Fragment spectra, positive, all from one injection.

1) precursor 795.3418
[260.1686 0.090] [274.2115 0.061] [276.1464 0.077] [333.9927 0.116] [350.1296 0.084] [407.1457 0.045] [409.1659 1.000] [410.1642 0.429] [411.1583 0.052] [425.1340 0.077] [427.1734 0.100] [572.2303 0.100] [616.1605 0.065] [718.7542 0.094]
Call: Best ion formula, uncertain: C44H52NaO12+. Another ion of the same compound would help confirm this. tR 4.1 min.

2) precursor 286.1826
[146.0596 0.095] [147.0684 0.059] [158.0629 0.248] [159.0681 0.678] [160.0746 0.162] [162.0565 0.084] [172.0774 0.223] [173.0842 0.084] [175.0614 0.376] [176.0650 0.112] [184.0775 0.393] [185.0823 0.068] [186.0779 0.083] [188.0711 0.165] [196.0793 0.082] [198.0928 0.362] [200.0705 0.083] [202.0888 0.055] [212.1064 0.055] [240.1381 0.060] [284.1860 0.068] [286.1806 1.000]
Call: Tentatively 1-hydroxy-2-(non-1-en-1-yl)quinolin-4-one, CCCCCCCC=Cc1cc(=O)c2ccccc2n1O (C18H23NO2, [M+H]+). Class: Quinolines and derivatives. tR 4.1 min.
Peak assignments: 146.0596 C9H8NO+; 160.0746 C10H10NO+; 162.0565 C9H8NO2+; 172.0774 C11H10NO+; 184.0775 C12H10NO+; 188.0711 C11H10NO2+ (C7H14 lost); 198.0928 C13H12NO+ (C5H12O lost); 200.0705 C12H10NO2+ (C6H14 lost); 212.1064 C14H14NO+ (C4H10O lost); 240.1381 C16H18NO+ (C2H6O lost); 286.1806 C18H24NO2+ (precursor)
Chance of each structure for C18H23NO2 [M+H]+: 56% 1-hydroxy-2-(non-1-en-1-yl)quinolin-4-one, CCCCCCCC=Cc1cc(=O)c2ccccc2n1O; 17% CCCCCC=CCc1c(C)c(O)c2ccccc2[n+]1[O-]; 27% other

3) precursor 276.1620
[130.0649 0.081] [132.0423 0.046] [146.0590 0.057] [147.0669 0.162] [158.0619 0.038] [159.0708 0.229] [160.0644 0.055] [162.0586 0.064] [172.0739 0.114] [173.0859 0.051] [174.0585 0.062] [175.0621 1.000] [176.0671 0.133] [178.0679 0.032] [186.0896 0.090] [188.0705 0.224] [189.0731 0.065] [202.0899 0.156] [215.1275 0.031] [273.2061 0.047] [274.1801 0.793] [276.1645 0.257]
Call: Best ion formula, uncertain: C16H22NO3+. This scan alone may not settle the call. tR 4.1 min.
Peak assignments: 130.0649 C9H8N+; 146.0590 C9H8NO+; 172.0739 C11H10NO+; 186.0896 C12H12NO+ (C4H10O2 lost); 188.0705 C11H10NO2+ (C5H12O lost)

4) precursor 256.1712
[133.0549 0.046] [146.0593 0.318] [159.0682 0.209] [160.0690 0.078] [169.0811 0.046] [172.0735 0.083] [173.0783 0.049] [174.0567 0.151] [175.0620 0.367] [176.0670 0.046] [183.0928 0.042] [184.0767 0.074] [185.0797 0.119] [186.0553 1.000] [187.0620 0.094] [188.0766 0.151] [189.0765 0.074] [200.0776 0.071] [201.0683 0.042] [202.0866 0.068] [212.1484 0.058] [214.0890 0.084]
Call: Best ion formula, uncertain: C17H22NO+. Some main peaks are unassigned, so the spectrum may be mixed. tR 4.1 min.

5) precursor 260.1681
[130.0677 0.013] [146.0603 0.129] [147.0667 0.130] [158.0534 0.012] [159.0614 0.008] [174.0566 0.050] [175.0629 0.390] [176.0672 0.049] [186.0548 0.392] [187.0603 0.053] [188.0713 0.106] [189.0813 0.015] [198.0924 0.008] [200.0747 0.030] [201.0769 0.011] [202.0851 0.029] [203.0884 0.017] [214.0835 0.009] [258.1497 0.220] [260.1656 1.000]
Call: Ion C16H22NO2+, likely [M+H]+ of C16H21NO2; structure open. tR 4.3 min.
Peak assignments: 146.0603 C9H8NO+; 174.0566 C10H8NO2+ (C6H14 lost); 188.0713 C11H10NO2+ (C5H12 lost); 202.0851 C12H12NO2+ (C4H10 lost); 260.1656 C16H22NO2+ (precursor)
Chance of each structure for C16H21NO2 [M+H]+: 38% 2-heptyl-3-hydroxy-4(1H)-Quinolone, CCCCCCCc1nc2ccccc2c(O)c1O; 62% other

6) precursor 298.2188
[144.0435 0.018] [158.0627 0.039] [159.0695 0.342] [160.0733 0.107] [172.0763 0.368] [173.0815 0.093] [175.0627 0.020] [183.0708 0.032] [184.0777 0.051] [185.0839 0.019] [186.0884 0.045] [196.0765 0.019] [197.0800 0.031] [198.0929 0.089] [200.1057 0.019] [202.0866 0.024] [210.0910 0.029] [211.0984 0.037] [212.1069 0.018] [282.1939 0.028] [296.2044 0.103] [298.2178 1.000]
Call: [M+H]+ of C20H27NO; a weak lead is CCCCCCCCC=CCc1cc(=O)c2ccccc2[nH]1 or something close to it. Class: Quinolines and derivatives. tR 4.6 min.
Peak assignments: 144.0435 C9H6NO+; 172.0763 C11H10NO+; 184.0777 C12H10NO+; 198.0929 C13H12NO+; 200.1057 C13H14NO+ (C7H14 lost); 212.1069 C14H14NO+ (C6H14 lost); 298.2178 C20H28NO+ (precursor)
Chance of each structure for C20H27NO [M+H]+: 50% CCCCCCCCC=CCc1cc(=O)c2ccccc2[nH]1; 6% 2-[(E)-dec-1-enyl]-1-methylquinolin-4-one, CCCCCCCCC=Cc1cc(=O)c2ccccc2n1C; 4% 2-octyl-1-prop-1-enylquinolin-4-one, CC=Cn1c(CCCCCCCC)cc(=O)c2ccccc21; 40% other

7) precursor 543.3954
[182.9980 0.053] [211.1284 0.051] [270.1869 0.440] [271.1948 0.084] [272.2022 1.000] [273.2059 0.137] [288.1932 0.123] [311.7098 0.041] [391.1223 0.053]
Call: Best ion formula, uncertain: C36H51N2O2+. tR 4.6 min.
Peak assignments: 270.1869 C18H24NO+; 272.2022 C18H26NO+; 288.1932 C18H26NO2+

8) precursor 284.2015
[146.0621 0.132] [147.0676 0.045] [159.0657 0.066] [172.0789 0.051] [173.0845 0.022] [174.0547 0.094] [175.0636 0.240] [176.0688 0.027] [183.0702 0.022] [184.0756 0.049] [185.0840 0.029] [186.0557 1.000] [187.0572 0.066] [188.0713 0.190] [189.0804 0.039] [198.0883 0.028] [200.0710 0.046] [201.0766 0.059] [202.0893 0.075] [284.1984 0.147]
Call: Reads as calcium adduct ion (CaC13H30N3O+). tR 4.8 min.

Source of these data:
Source: Pseudomonas aeruginosa
Mass spectrometer: microTOF LC
Study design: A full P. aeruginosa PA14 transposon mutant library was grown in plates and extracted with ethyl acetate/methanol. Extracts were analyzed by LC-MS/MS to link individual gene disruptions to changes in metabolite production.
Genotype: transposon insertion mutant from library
Strain: PA14
Extract: ethyl acetate/methanol
Project: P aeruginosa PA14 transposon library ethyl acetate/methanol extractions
Keywords: proteomics
Accession: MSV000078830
